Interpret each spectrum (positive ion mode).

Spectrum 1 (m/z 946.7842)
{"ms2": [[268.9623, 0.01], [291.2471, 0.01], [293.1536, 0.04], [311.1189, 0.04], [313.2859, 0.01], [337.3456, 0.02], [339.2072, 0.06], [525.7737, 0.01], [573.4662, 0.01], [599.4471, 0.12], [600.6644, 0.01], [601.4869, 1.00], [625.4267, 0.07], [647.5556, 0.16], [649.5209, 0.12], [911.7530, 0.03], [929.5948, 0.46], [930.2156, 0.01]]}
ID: Likely formula C61H100O6 ([M+NH4]+, ion C61H104NO6+). Estimated probability 0.77. tR 22.0 min.

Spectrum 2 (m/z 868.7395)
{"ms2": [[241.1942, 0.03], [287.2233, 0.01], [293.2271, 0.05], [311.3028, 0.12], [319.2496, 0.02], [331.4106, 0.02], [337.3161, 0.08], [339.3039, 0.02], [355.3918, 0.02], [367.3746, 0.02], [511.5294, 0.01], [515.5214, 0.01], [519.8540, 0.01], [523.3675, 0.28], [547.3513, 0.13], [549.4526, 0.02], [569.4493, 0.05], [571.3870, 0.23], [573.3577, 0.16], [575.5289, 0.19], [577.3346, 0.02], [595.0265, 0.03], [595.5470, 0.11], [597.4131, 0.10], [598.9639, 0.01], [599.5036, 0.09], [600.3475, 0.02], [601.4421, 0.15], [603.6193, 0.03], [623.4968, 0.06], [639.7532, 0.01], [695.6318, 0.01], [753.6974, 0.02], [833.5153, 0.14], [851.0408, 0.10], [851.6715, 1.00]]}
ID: Tentative composition C55H98NO6+. Some main peaks are unassigned, so the spectrum may be mixed. tR 21.9 min.

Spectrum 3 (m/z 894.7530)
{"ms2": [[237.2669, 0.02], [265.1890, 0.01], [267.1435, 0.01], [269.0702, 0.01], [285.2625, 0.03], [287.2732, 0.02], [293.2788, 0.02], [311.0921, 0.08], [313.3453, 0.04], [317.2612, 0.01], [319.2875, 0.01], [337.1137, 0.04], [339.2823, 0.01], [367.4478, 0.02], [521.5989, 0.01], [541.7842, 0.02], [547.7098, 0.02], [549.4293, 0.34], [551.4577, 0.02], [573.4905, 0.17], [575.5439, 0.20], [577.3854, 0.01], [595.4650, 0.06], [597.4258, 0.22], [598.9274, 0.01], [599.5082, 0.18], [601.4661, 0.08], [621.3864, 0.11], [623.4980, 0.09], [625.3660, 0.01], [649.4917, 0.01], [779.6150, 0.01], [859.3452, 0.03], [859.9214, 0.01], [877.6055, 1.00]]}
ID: Tentative composition C57H100NO6+. Some main peaks are unassigned, so the spectrum may be mixed. tR 22.3 min.

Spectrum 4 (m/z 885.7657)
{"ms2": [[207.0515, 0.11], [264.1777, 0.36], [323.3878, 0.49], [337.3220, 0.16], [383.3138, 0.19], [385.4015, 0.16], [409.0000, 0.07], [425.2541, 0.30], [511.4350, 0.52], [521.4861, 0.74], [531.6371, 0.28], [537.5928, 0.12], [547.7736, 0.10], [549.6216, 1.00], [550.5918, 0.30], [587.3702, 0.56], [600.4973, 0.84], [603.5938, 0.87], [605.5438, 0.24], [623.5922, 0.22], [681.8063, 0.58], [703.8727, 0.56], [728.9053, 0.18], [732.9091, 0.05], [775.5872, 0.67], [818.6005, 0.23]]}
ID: Tentative composition C55H101N2O6+. This ion alone may not settle the call. Estimated probability 0.66. tR 21.9 min.

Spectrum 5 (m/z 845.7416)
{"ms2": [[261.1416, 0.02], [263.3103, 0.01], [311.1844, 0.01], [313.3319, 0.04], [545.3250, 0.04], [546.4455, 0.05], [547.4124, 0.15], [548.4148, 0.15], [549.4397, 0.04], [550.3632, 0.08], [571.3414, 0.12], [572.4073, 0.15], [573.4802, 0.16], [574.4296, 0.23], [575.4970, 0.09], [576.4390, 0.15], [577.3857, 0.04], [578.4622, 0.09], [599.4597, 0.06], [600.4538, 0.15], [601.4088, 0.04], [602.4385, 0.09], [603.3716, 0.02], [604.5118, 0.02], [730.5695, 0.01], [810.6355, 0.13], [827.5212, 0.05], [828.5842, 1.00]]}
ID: Tentative composition C53H98NO6+. What was isolated is the M+1 isotope of that ion. tR 22.2 min.

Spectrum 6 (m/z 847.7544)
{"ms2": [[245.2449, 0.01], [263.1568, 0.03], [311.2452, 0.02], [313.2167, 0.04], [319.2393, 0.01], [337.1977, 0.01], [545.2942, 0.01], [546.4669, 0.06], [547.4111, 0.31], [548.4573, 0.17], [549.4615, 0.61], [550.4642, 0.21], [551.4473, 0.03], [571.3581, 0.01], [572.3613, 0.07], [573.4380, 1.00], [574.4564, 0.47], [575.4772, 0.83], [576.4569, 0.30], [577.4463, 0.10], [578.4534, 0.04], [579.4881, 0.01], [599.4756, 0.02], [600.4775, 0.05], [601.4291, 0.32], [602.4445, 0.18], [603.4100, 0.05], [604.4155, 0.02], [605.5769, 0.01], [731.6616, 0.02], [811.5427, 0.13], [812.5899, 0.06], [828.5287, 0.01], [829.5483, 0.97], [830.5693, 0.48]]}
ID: Tentative composition C53H100NO6+. What was isolated is the M+1 isotope of that ion. tR 22.1 min.

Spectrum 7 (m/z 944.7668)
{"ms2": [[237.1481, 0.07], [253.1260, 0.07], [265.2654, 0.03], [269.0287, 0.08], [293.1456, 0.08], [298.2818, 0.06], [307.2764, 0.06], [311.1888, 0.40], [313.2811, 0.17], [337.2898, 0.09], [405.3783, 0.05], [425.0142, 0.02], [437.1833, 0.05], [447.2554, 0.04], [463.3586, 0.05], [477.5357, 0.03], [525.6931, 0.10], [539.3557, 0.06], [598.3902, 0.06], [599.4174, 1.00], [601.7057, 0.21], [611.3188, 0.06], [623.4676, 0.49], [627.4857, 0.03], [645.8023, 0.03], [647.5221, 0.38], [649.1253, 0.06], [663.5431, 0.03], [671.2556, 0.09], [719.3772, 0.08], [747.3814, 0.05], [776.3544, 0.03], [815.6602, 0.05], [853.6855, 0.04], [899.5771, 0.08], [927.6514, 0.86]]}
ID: Tentative composition C61H102NO6+. A better scan would help confirm this. Estimated probability 0.70. tR 21.9 min.

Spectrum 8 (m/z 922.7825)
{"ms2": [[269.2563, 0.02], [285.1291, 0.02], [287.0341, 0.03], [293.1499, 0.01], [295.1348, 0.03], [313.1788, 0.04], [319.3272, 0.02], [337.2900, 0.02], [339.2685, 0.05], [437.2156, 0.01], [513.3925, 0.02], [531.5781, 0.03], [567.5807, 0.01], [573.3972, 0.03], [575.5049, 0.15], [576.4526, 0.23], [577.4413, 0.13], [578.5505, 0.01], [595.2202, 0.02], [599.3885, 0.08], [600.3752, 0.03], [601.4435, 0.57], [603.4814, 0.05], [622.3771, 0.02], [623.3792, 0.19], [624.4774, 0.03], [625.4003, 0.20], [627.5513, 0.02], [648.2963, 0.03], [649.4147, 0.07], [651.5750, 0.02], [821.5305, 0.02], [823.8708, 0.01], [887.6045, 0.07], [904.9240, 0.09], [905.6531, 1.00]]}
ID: Tentative composition C59H104NO6+. Some main peaks are unassigned, so the spectrum may be mixed. tR 22.0 min.

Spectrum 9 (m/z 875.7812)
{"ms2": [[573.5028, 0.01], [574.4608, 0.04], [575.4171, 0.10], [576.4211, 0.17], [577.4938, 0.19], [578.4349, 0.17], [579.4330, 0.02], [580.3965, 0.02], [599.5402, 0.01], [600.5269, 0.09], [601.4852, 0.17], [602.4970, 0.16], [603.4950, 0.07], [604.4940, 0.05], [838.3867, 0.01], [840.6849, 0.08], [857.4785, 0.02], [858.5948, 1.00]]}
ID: Tentative composition C55H104NO6+. What was isolated is the M+1 isotope of that ion. tR 22.6 min.

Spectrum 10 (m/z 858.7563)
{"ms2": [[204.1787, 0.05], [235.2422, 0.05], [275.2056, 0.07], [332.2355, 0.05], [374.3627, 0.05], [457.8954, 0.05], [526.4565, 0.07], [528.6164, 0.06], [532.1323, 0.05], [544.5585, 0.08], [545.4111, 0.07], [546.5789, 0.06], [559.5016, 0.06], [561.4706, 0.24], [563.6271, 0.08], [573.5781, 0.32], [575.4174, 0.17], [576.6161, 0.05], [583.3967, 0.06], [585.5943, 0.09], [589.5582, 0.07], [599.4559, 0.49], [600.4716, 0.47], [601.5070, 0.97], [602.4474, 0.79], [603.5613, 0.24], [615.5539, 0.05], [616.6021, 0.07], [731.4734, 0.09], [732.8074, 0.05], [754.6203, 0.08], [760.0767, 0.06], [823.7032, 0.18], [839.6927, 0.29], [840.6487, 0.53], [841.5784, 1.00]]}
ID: Tentative composition C54H100NO6+. A better scan would help confirm this. Some main peaks are unassigned, so the spectrum may be mixed. tR 22.4 min.

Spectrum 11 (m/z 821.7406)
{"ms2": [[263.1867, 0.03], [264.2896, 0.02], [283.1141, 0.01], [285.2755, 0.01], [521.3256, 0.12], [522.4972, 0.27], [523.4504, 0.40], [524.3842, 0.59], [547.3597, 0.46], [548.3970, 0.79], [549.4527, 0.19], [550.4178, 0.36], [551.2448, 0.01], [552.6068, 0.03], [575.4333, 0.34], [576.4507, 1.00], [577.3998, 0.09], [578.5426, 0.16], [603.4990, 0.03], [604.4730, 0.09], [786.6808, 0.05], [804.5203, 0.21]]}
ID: Tentative composition C51H98NO6+. What was isolated is the M+1 isotope of that ion. tR 22.5 min.

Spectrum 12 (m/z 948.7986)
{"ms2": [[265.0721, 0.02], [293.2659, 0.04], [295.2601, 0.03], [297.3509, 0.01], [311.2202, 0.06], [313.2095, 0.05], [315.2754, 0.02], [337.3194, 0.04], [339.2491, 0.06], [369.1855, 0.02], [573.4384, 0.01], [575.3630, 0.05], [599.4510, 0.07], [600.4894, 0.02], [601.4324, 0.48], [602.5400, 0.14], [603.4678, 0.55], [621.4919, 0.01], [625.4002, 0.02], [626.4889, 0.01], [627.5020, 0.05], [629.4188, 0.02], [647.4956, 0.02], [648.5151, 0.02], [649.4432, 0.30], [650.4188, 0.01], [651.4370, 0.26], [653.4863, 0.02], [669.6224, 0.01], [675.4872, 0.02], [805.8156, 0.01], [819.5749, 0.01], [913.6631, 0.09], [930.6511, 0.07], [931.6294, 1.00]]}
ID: Fragments: 627.5020 C40H67O5+, 603.4678 C37H63O6+, 602.5400 C35H72NO6+, 311.2202 C18H31O4+. Tentative composition C61H106NO6+. Some main peaks are unassigned, so the spectrum may be mixed. tR 22.5 min.

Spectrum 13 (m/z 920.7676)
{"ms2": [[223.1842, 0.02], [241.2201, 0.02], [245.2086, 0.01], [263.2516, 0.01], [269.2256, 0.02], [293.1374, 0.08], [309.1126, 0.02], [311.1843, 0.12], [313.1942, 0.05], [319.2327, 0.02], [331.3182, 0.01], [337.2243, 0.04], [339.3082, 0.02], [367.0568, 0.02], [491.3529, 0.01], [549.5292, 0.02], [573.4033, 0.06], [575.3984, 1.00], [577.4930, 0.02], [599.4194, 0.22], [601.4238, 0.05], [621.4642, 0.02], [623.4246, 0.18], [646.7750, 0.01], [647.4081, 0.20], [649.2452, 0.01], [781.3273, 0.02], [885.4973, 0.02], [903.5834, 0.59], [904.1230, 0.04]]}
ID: Assigned ions: 623.4246 C39H59O6+, 311.1843 C17H27O5+, 293.1374 C16H21O5+. Tentative composition C59H102NO6+. Some main peaks are unassigned, so the spectrum may be mixed. tR 22.4 min.

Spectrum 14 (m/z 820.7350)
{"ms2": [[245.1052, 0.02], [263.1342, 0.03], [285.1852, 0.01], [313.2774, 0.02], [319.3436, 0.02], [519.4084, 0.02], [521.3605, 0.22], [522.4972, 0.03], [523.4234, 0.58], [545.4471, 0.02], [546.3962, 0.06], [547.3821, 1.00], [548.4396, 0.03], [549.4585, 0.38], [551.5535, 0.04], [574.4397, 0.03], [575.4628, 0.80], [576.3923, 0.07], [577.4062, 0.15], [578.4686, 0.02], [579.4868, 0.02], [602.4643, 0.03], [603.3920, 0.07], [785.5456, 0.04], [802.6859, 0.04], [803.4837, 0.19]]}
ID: Tentative composition C51H98NO6+. A better scan would help confirm this. Some main peaks are unassigned, so the spectrum may be mixed. tR 22.3 min.

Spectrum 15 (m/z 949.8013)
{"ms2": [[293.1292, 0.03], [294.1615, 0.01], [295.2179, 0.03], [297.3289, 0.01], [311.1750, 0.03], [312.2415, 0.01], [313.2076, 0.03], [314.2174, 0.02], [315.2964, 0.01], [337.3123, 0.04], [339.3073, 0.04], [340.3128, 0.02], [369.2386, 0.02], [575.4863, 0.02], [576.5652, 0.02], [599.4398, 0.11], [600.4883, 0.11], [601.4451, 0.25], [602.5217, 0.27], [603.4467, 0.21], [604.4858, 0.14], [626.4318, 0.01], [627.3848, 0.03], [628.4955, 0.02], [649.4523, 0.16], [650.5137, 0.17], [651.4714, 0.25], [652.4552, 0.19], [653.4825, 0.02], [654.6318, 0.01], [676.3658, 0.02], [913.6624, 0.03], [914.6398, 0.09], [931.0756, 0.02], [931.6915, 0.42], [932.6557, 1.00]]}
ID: Tentative composition C61H106NO6+. What was isolated is the M+1 isotope of that ion. tR 22.3 min.

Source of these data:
Species: Mus musculus
Mass spectrometer: LTQ-FT Thermo Scientific
Material: hepatocyte lipid droplets
Method: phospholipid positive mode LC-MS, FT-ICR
Treatment: fasted, normal chow diet
Genotype: wild type
Study: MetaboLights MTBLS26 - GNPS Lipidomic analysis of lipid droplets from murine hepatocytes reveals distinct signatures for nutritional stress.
Keywords: murine
